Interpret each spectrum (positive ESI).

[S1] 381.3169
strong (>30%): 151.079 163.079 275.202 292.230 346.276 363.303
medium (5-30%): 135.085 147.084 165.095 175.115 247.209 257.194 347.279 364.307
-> Tentative composition C22H41N2O3+. This scan alone may not settle the call. Observed at 5.4 min.

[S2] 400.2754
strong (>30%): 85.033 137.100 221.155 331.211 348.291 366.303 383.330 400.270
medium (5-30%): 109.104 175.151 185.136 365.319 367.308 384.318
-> Tentative composition C21H38NO6+. Some main peaks are unassigned, so the spectrum may be mixed. Observed at 4.8 min.

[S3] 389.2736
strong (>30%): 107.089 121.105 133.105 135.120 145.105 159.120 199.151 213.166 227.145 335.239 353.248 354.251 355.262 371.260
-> Likely formula C24H36O4 ([M+H]+, ion C24H37O4+). Observed at 4.8 min.

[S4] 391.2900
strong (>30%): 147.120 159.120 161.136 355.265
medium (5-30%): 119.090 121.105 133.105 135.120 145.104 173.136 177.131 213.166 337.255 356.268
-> Tentative composition C24H39O4+. This scan alone may not settle the call. Some main peaks are unassigned, so the spectrum may be mixed. Observed at 5.1 min.

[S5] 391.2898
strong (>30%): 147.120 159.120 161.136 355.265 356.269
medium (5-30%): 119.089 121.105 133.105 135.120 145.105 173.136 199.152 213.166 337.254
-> Tentative composition C24H39O4+. This scan alone may not settle the call. Some main peaks are unassigned, so the spectrum may be mixed. Observed at 5.1 min.

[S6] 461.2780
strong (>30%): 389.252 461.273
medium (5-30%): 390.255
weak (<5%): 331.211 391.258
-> Tentative composition C21H42NaO9+. This scan alone may not settle the call. Observed at 4.8 min.
Candidates for C21H42O9 [M+Na]+, with the chance of each: CC(O)COC(C)COC(C)COC(C)COC(C)COC(C)COCCC(=O)O: 13% | CC(O)COC(C)COC(C)COC(C)COC(C)COC(C)COC(C)C(=O)O (in silico): 6% | not listed: 81%

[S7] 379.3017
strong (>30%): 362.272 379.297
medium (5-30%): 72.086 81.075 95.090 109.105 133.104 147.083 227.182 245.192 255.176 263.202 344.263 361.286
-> Tentative composition C22H39N2O3+. Observed at 5.0 min.

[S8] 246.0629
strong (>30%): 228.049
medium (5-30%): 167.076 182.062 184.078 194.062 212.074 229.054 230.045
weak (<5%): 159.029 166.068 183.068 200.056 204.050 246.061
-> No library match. Candidate ion formulas, none certain: C10H13FNO3S+ (75% of fragment height). Observed at 4.5 min.

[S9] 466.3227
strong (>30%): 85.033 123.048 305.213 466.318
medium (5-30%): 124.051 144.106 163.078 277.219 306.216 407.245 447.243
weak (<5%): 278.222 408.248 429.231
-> Composition C26H44NO6+; not identified further. Observed at 5.3 min.

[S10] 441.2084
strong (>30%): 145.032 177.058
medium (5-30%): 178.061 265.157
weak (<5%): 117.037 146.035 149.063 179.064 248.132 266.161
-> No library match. Candidate ion formulas, none certain: C21H33N2O6S+ (94% of fragment height). Observed at 4.4 min.

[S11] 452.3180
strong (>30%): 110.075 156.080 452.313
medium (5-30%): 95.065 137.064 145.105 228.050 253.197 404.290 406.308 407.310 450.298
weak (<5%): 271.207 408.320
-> Tentative composition C24H42N3O5+. This scan alone may not settle the call. Observed at 4.6 min.

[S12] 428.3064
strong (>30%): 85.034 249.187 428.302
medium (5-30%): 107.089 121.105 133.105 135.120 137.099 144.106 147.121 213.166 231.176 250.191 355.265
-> Tentative composition C23H42NO6+. This scan alone may not settle the call. Observed at 5.2 min.

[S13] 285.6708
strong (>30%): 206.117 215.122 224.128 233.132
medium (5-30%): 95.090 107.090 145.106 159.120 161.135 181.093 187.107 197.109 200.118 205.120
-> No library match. No formula scored well. Observed at 5.3 min.

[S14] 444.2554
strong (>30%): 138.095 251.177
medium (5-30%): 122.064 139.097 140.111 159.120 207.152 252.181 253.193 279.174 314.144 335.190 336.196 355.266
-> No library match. No formula scored well. Observed at 5.3 min.

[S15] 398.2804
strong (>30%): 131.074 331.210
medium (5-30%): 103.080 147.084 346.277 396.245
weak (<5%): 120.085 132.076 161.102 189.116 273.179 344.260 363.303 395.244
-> Tentative composition C18H40NO8+. This ion alone may not settle the call. Observed at 4.5 min.

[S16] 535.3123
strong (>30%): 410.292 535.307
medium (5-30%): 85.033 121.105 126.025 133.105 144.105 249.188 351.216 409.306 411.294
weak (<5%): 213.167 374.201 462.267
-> Tentative composition C25H47N2O8S+. This scan alone may not settle the call. Observed at 4.7 min.
Assigned peaks: 133.105 = C7H17S+ | 374.201 = C18H32NO5S+ | 535.307 = C25H47N2O8S+ precursor
Candidates for C25H46N2O8S [M+H]+, with the chance of each: C[N+](C)(C)CC(CC(=O)[O-])OC(=O)CCCCCCCC=CCCCCCC(=O)NCCS(=O)(=O)O (in silico): 14% | not listed: 86%

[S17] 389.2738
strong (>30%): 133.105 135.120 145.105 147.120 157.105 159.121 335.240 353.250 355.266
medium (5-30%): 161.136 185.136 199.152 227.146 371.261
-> [M+H-H2O]+ of C24H38O5; a weak lead is CC(CCC(=O)O)C1CCC2C3C(=O)C(O)C4CC(O)CCC4(C)C3CCC12C or something close to it. Some main peaks are unassigned, so the spectrum may be mixed. Observed at 5.1 min.

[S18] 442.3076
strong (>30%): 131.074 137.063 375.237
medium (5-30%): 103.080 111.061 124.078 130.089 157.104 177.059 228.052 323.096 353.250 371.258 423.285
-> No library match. No formula scored well. Observed at 4.6 min.

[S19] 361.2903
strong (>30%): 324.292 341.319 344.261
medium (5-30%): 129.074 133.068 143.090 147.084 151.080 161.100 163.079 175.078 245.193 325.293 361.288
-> Tentative composition C22H37N2O2+. This scan alone may not settle the call. Some main peaks are unassigned, so the spectrum may be mixed. Observed at 5.1 min.

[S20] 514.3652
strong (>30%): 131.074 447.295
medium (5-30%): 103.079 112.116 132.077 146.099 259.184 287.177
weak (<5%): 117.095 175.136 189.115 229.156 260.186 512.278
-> Tentative composition C24H52NO10+. This scan alone may not settle the call. Observed at 5.2 min.
Assigned peaks: 189.115 = C9H17O4+ | 447.295 = C23H43O8+ (CH9NO2 lost)

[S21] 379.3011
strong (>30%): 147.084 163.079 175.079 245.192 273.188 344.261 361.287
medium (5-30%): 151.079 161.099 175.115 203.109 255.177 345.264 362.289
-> Tentative composition C22H39N2O3+. This scan alone may not settle the call. Some main peaks are unassigned, so the spectrum may be mixed. Observed at 5.1 min.

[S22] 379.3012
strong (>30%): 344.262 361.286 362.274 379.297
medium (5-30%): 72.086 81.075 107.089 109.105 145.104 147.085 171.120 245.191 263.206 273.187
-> Tentative composition C22H39N2O3+. Observed at 5.0 min.

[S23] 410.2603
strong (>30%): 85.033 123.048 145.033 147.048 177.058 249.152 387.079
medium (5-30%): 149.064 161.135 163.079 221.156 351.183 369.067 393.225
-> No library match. Candidate ion formulas, none certain: C19H40NO6S+ (68% of fragment height). Observed at 4.4 min.

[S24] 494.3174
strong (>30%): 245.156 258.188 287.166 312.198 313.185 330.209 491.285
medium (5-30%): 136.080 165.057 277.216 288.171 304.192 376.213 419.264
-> Tentative composition C27H44NO7+. This spectrum alone may not be enough to confirm it. Observed at 4.8 min.
Assigned peaks: 245.156 = C16H21O2+ | 258.188 = C17H24NO+ | 277.216 = C18H29O2+ | 287.166 = C18H23O3+ | 304.192 = C18H26NO3+ | 330.209 = C20H28NO3+ | 376.213 = C21H30NO5+

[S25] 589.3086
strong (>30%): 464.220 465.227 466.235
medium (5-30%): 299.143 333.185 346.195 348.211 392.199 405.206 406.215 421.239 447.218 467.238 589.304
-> Likely formula C33H40N4O6 ([M+H]+, ion C33H41N4O6+). Observed at 4.9 min.
Assigned peaks: 346.195 = C22H24N3O+ | 348.211 = C22H26N3O+ | 392.199 = C23H26N3O3+ | 406.215 = C24H28N3O3+ | 447.218 = C28H31O5+ | 464.220 = C26H30N3O5+ | 465.227 = C28H33O6+ | 466.235 = C26H32N3O5+ | 589.304 = C33H41N4O6+ precursor
Candidates for C33H40N4O6 [M+H]+, with the chance of each: CC=C1C(=CC2=NC(=Cc3[nH]c(CC4NC(=O)C(CC)=C4C)c(C)c3CCC(=O)O)C(CCC(=O)O)=C2C)NC(=O)C1C (in silico): 13% | not listed: 87%

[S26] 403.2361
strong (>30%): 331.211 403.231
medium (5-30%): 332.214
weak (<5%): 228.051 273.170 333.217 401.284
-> Likely formula C18H36O8 ([M+Na]+, ion C18H36NaO8+). This scan alone may not settle the call. Observed at 4.5 min.
Candidates for C18H36O8 [M+Na]+, with the chance of each: CC(O)COC(C)COC(C)COC(C)COC(C)COCCC(=O)O: 17% | CCC(C)COCCOCCOCCOCCOCCOCCC(=O)O: 12% | not listed: 71%

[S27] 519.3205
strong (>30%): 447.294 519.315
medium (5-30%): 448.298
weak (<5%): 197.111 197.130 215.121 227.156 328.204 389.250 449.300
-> Likely formula C24H48O10 ([M+Na]+, ion C24H48NaO10+). Observed at 5.2 min.
Candidates for C24H48O10 [M+Na]+, with the chance of each: CC(O)COC(C)COC(C)COC(C)COC(C)COC(C)COC(C)COCCC(=O)O: 22% | CC(O)COC(C)COC(C)COC(C)COC(C)COC(C)COC(C)COC(C)C(=O)O (in silico): 4% | CCCCCCCOCCOCCOCCOCCOCCOCCOCCOCCC(=O)O: 3% | CC(CO)OCC(C)OCC(C)OCC(C)OCC(C)OCC(C)OCC(C)OCCC(=O)O (in silico): 3% | not listed: 68%

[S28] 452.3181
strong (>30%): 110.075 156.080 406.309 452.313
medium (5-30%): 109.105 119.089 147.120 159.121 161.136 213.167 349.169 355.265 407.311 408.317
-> Tentative composition C24H42N3O5+. This scan alone may not settle the call. Observed at 4.7 min.

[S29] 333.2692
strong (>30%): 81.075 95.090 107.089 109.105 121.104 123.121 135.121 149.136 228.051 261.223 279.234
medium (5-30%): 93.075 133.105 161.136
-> Likely formula C18H36O5 ([M+H]+, ion C18H37O5+). Some main peaks are unassigned, so the spectrum may be mixed. Observed at 4.9 min.

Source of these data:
Species: Mus musculus
MS platform: impact
Study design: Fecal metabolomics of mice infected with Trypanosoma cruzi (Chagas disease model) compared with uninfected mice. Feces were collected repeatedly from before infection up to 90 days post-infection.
Infection phase: post
Treatment: uninfected control
Latitude and longitude as deposited: 32.84 N, 117.26 W
Time: day 3 post-infection
Extract: 50% methanol
Material: feces
Health: healthy
Method: LC-MS C18 positive ESI, maXis Impact
